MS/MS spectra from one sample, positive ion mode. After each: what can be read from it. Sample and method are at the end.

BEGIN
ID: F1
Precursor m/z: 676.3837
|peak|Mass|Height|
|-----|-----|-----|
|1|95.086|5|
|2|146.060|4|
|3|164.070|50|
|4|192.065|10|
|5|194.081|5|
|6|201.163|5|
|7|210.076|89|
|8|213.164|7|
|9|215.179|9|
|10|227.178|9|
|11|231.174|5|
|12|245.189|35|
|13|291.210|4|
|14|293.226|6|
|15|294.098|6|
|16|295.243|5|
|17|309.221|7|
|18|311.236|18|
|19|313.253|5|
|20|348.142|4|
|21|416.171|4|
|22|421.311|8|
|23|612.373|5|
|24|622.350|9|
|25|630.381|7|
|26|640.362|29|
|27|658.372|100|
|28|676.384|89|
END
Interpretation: Tentative composition C40H54NO8+. Retention 6.0 min.
Peaks:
m/z 95.086 C7H11+
m/z 146.060 C9H8NO+
m/z 164.070 C9H10NO2+
m/z 192.065 C10H10NO3+
m/z 194.081 C10H12NO3+
m/z 201.163 C15H21+
m/z 210.076 C10H12NO4+
m/z 213.164 C16H21+
m/z 215.179 C16H23+
m/z 227.178 C17H23+
m/z 231.174 C16H23O+
m/z 245.189 C17H25O+
m/z 291.210 C22H27+
m/z 293.226 C22H29+
m/z 309.221 C22H29O+
m/z 311.236 C22H31O+
m/z 313.253 C22H33O+
m/z 416.171 C22H26NO7+
m/z 421.311 C29H41O2+
m/z 640.362 C40H50NO6+ (2 H2O lost)
m/z 658.372 C40H52NO7+ (H2O lost)
m/z 676.384 C40H54NO8+ precursor

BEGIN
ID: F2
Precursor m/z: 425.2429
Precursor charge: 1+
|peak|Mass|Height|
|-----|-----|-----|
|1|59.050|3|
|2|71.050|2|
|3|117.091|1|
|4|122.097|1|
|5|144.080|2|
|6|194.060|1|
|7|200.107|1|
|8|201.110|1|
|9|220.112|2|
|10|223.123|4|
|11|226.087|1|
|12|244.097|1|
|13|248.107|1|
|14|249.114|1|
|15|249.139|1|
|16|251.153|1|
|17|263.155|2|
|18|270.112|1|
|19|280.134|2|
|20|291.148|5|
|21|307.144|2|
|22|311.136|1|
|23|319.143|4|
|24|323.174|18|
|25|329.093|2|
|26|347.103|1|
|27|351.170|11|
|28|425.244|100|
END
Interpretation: Ion C25H33N2O4+, likely [M+H]+ of C25H32N2O4; structure open. Retention 6.1 min.
Peaks:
m/z 59.050 C3H7O+
m/z 71.050 C4H7O+
m/z 117.091 C6H13O2+
m/z 122.097 C8H12N+
m/z 144.080 C10H10N+
m/z 194.060 C13H8NO+
m/z 200.107 C13H14NO+
m/z 220.112 C16H14N+
m/z 223.123 C15H15N2+
m/z 244.097 C14H14NO3+
m/z 248.107 C17H14NO+
m/z 249.139 C17H17N2+
m/z 251.153 C17H19N2+
m/z 263.155 C18H19N2+
m/z 270.112 C16H16NO3+
m/z 291.148 C19H19N2O+
m/z 307.144 C19H19N2O2+
m/z 323.174 C20H23N2O2+
m/z 351.170 C21H23N2O3+ (C4H10O lost)
m/z 425.244 C25H33N2O4+ precursor

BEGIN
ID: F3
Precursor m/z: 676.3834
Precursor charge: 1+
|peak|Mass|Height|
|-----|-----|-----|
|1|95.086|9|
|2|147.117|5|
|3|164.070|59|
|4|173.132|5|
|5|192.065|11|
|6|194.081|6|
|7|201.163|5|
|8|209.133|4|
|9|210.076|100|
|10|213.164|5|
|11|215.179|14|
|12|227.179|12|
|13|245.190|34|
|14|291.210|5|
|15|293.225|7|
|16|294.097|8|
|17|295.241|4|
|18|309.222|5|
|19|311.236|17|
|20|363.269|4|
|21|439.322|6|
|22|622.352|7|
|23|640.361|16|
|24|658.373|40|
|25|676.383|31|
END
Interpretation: Tentative composition C40H54NO8+. Retention 6.1 min.
Peaks:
m/z 95.086 C7H11+
m/z 147.117 C11H15+
m/z 164.070 C9H10NO2+
m/z 173.132 C13H17+
m/z 192.065 C10H10NO3+
m/z 194.081 C10H12NO3+
m/z 201.163 C15H21+
m/z 209.133 C16H17+
m/z 210.076 C10H12NO4+
m/z 213.164 C16H21+
m/z 215.179 C16H23+
m/z 227.179 C17H23+
m/z 245.190 C17H25O+
m/z 291.210 C22H27+
m/z 293.225 C22H29+
m/z 294.097 C14H16NO6+
m/z 295.241 C22H31+
m/z 309.222 C22H29O+
m/z 311.236 C22H31O+
m/z 622.352 C40H48NO5+ (3 H2O lost)
m/z 640.361 C40H50NO6+ (2 H2O lost)
m/z 658.373 C40H52NO7+ (H2O lost)
m/z 676.383 C40H54NO8+ precursor

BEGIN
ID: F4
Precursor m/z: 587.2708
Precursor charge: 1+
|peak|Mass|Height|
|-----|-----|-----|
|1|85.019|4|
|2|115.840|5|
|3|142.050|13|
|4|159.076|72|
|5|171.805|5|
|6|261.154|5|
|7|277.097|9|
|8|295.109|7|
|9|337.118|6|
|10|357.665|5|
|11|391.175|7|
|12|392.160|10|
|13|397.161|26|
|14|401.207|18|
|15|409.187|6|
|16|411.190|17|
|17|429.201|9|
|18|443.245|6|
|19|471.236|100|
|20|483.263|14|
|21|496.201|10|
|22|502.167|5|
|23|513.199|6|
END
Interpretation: Fragments with one fitting formula: 159.076 C6H11N2O3+, 142.050 C6H8NO3+. No formula scored well. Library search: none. Retention 6.1 min.

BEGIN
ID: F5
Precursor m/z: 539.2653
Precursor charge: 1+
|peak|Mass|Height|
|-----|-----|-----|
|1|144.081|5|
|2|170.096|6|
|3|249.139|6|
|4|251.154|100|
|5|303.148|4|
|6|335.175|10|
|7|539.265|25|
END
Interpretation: Ion C32H35N4O4+, likely [M+H]+ of C32H34N4O4; structure open. Retention 6.0 min.
Ranked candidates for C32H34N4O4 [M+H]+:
CC=C1CN2CCc3c([nH]c4ccccc34)C2CC1C(C(=O)OC)C1NC(C(=O)O)Cc2c1[nH]c1ccccc21 (in silico) (0.15)
other (0.85)
Peaks:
m/z 144.081 C10H10N+
m/z 170.096 C12H12N+
m/z 249.139 C17H17N2+
m/z 251.154 C17H19N2+
m/z 303.148 C20H19N2O+
m/z 335.175 C21H23N2O2+
m/z 539.265 C32H35N4O4+ precursor

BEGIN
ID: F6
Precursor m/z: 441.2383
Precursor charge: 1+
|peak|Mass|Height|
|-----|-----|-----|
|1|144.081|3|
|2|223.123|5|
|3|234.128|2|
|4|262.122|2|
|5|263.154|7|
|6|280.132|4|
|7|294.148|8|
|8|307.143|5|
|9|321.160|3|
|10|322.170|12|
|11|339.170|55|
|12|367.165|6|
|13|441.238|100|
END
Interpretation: Tentative composition C25H33N2O5+. Retention 6.1 min.
Peaks:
m/z 144.081 C10H10N+
m/z 223.123 C15H15N2+
m/z 234.128 C17H16N+
m/z 262.122 C18H16NO+
m/z 263.154 C18H19N2+
m/z 280.132 C18H18NO2+
m/z 294.148 C19H20NO2+
m/z 307.143 C19H19N2O2+
m/z 321.160 C20H21N2O2+
m/z 339.170 C20H23N2O3+
m/z 367.165 C21H23N2O4+ (C4H10O lost)
m/z 441.238 C25H33N2O5+ precursor

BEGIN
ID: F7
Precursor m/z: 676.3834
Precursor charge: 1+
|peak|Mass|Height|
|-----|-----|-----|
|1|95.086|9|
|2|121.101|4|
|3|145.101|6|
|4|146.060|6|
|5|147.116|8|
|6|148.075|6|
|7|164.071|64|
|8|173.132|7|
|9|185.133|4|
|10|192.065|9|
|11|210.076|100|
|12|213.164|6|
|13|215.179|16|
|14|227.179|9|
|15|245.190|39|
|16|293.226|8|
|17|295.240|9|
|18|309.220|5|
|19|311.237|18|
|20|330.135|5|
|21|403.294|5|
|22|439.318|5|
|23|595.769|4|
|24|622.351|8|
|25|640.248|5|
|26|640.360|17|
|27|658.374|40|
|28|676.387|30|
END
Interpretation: Tentative composition C40H54NO8+. Retention 6.1 min.
Peaks:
m/z 95.086 C7H11+
m/z 121.101 C9H13+
m/z 145.101 C11H13+
m/z 146.060 C9H8NO+
m/z 147.116 C11H15+
m/z 148.075 C9H10NO+
m/z 164.071 C9H10NO2+
m/z 173.132 C13H17+
m/z 192.065 C10H10NO3+
m/z 210.076 C10H12NO4+
m/z 213.164 C16H21+
m/z 215.179 C16H23+
m/z 227.179 C17H23+
m/z 245.190 C17H25O+
m/z 293.226 C22H29+
m/z 311.237 C22H31O+
m/z 622.351 C40H48NO5+ (3 H2O lost)
m/z 658.374 C40H52NO7+ (H2O lost)
m/z 676.387 C40H54NO8+ precursor

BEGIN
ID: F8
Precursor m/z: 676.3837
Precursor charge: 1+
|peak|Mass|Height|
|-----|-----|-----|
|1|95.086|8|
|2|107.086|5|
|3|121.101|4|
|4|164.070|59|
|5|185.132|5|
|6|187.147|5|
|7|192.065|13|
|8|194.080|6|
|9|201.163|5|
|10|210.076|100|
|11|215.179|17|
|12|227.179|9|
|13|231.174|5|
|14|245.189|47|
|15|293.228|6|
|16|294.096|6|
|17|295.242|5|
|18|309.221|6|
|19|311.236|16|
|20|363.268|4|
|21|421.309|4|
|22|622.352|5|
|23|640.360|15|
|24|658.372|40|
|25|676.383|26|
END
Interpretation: Tentative composition C40H54NO8+. Retention 6.1 min.
Peaks:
m/z 95.086 C7H11+
m/z 107.086 C8H11+
m/z 121.101 C9H13+
m/z 164.070 C9H10NO2+
m/z 185.132 C14H17+
m/z 187.147 C14H19+
m/z 192.065 C10H10NO3+
m/z 194.080 C10H12NO3+
m/z 201.163 C15H21+
m/z 210.076 C10H12NO4+
m/z 215.179 C16H23+
m/z 227.179 C17H23+
m/z 231.174 C16H23O+
m/z 245.189 C17H25O+
m/z 294.096 C14H16NO6+
m/z 295.242 C22H31+
m/z 309.221 C22H29O+
m/z 363.268 C26H35O+
m/z 421.309 C29H41O2+
m/z 622.352 C40H48NO5+ (3 H2O lost)
m/z 658.372 C40H52NO7+ (H2O lost)
m/z 676.383 C40H54NO8+ precursor

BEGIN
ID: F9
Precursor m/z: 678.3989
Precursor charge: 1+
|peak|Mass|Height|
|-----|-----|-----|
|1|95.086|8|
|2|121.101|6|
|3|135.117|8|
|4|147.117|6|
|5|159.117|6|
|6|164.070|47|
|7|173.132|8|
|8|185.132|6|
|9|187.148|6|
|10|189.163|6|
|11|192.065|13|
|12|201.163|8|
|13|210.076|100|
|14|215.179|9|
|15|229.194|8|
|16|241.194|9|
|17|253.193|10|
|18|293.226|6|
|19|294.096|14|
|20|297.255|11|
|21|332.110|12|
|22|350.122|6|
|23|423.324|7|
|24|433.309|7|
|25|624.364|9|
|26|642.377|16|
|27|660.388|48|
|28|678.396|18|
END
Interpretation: Tentative composition C40H56NO8+. Retention 6.0 min.
Peaks:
m/z 95.086 C7H11+
m/z 121.101 C9H13+
m/z 135.117 C10H15+
m/z 147.117 C11H15+
m/z 159.117 C12H15+
m/z 164.070 C9H10NO2+
m/z 173.132 C13H17+
m/z 185.132 C14H17+
m/z 187.148 C14H19+
m/z 189.163 C14H21+
m/z 192.065 C10H10NO3+
m/z 201.163 C15H21+
m/z 210.076 C10H12NO4+
m/z 215.179 C16H23+
m/z 229.194 C17H25+
m/z 241.194 C18H25+
m/z 293.226 C22H29+
m/z 294.096 C14H16NO6+
m/z 433.309 C30H41O2+
m/z 642.377 C40H52NO6+ (2 H2O lost)
m/z 660.388 C40H54NO7+ (H2O lost)
m/z 678.396 C40H56NO8+ precursor

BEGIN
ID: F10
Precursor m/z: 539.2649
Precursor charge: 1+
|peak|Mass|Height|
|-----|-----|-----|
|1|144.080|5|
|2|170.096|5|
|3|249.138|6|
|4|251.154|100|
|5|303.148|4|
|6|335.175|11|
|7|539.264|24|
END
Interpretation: Ion C32H35N4O4+, likely [M+H]+ of C32H34N4O4; structure open. Retention 6.0 min.
Ranked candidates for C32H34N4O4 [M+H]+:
CC=C1CN2CCc3c([nH]c4ccccc34)C2CC1C(C(=O)OC)C1NC(C(=O)O)Cc2c1[nH]c1ccccc21 (in silico) (0.15)
other (0.85)
Peaks:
m/z 144.080 C10H10N+
m/z 170.096 C12H12N+
m/z 249.138 C17H17N2+
m/z 251.154 C17H19N2+
m/z 303.148 C20H19N2O+
m/z 335.175 C21H23N2O2+
m/z 539.264 C32H35N4O4+ precursor

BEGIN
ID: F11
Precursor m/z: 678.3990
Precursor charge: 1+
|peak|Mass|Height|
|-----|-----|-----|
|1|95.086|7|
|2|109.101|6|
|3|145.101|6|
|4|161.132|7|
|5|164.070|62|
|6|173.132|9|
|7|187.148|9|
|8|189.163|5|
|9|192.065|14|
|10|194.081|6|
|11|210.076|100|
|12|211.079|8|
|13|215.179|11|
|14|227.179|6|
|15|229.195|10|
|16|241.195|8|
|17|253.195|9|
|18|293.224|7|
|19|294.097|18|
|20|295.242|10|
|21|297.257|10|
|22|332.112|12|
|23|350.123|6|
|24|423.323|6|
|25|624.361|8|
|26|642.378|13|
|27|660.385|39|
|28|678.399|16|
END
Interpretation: Tentative composition C40H56NO8+. Retention 6.1 min.
Peaks:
m/z 95.086 C7H11+
m/z 109.101 C8H13+
m/z 145.101 C11H13+
m/z 161.132 C12H17+
m/z 164.070 C9H10NO2+
m/z 173.132 C13H17+
m/z 187.148 C14H19+
m/z 189.163 C14H21+
m/z 192.065 C10H10NO3+
m/z 194.081 C10H12NO3+
m/z 210.076 C10H12NO4+
m/z 215.179 C16H23+
m/z 227.179 C17H23+
m/z 229.195 C17H25+
m/z 241.195 C18H25+
m/z 253.195 C19H25+
m/z 294.097 C14H16NO6+
m/z 295.242 C22H31+
m/z 297.257 C22H33+
m/z 332.112 C17H18NO6+
m/z 350.123 C17H20NO7+
m/z 642.378 C40H52NO6+ (2 H2O lost)
m/z 678.399 C40H56NO8+ precursor

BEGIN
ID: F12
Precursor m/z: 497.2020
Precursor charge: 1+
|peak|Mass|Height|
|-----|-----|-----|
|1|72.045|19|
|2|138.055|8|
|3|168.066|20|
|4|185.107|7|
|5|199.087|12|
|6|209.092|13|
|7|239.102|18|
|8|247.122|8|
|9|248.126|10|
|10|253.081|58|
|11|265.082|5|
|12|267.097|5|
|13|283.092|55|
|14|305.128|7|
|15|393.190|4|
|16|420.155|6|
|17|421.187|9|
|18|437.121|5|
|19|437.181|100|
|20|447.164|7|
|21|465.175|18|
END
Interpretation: Ion C25H29N4O7+, likely [M+H]+ of C25H28N4O7; structure open. Retention 6.0 min.
Peaks:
m/z 72.045 C3H6NO+
m/z 138.055 C7H8NO2+
m/z 168.066 C8H10NO3+
m/z 185.107 C12H13N2+
m/z 199.087 C12H11N2O+
m/z 209.092 C10H13N2O3+
m/z 239.102 C11H15N2O4+
m/z 247.122 C17H15N2+
m/z 248.126 C12H16N4O2+•
m/z 253.081 C11H13N2O5+
m/z 265.082 C12H13N2O5+
m/z 267.097 C12H15N2O5+
m/z 283.092 C12H15N2O6+
m/z 305.128 C19H17N2O2+
m/z 420.155 C23H22N3O5+ (C2H7NO2 lost)
m/z 421.187 C23H25N4O4+ (C2H4O3 lost)
m/z 437.181 C23H25N4O5+ (C2H4O2 lost)

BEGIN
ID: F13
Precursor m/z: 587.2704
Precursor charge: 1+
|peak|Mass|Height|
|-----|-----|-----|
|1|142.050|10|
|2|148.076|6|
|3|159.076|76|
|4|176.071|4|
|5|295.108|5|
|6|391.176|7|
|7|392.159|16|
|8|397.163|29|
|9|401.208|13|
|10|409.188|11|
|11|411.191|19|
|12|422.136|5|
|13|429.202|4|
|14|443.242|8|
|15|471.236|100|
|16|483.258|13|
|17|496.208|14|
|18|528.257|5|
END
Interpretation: Losses from the precursor: C3H9NO2 to 496.208. Fragments with one fitting formula: 159.076 C6H11N2O3+, 142.050 C6H8NO3+. Ranked ion formulas (unconfirmed): C29H39N4O9+, score 0.10. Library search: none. Retention 6.1 min.

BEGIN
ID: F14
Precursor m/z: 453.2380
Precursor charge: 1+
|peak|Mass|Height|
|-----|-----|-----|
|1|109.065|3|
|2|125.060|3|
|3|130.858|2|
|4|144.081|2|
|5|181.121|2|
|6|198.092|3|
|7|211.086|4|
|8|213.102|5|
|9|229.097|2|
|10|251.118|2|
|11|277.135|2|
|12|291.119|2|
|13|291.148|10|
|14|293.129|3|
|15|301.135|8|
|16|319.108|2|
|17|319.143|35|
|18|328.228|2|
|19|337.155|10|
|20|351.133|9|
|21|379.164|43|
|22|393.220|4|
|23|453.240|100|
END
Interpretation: Ion C26H33N2O5+, likely [M+H]+ of C26H32N2O5; structure open. Retention 6.0 min.
Peaks:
m/z 109.065 C7H9O+
m/z 125.060 C7H9O2+
m/z 144.081 C10H10N+
m/z 181.121 C11H17O2+
m/z 198.092 C13H12NO+
m/z 211.086 C13H11N2O+
m/z 213.102 C13H13N2O+
m/z 229.097 C13H13N2O2+
m/z 251.118 C16H15N2O+
m/z 291.148 C19H19N2O+
m/z 293.129 C18H17N2O2+
m/z 319.143 C20H19N2O2+
m/z 337.155 C20H21N2O3+
m/z 351.133 C20H19N2O4+
m/z 379.164 C22H23N2O4+ (C4H10O lost)
m/z 453.240 C26H33N2O5+ precursor

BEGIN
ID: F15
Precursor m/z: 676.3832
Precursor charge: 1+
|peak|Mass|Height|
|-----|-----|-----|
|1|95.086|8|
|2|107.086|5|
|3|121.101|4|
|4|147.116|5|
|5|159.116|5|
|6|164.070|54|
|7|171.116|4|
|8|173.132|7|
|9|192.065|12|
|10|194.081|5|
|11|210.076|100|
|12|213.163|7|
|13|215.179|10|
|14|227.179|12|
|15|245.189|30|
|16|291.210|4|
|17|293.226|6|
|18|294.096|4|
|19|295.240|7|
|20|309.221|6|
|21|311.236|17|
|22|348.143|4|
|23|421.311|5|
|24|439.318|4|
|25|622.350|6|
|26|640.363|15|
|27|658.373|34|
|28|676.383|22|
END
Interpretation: Tentative composition C40H54NO8+. Retention 6.1 min.
Peaks:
m/z 95.086 C7H11+
m/z 107.086 C8H11+
m/z 121.101 C9H13+
m/z 147.116 C11H15+
m/z 159.116 C12H15+
m/z 164.070 C9H10NO2+
m/z 171.116 C13H15+
m/z 173.132 C13H17+
m/z 192.065 C10H10NO3+
m/z 194.081 C10H12NO3+
m/z 210.076 C10H12NO4+
m/z 213.163 C16H21+
m/z 215.179 C16H23+
m/z 227.179 C17H23+
m/z 245.189 C17H25O+
m/z 291.210 C22H27+
m/z 293.226 C22H29+
m/z 294.096 C14H16NO6+
m/z 309.221 C22H29O+
m/z 311.236 C22H31O+
m/z 348.143 C18H22NO6+
m/z 421.311 C29H41O2+
m/z 640.363 C40H50NO6+ (2 H2O lost)
m/z 658.373 C40H52NO7+ (H2O lost)
m/z 676.383 C40H54NO8+ precursor

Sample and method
Species: Phyla scaberrima
MS platform: Orbitrap Fusion
Setting: botanical garden, adult live plants
Material: stem
Dataset: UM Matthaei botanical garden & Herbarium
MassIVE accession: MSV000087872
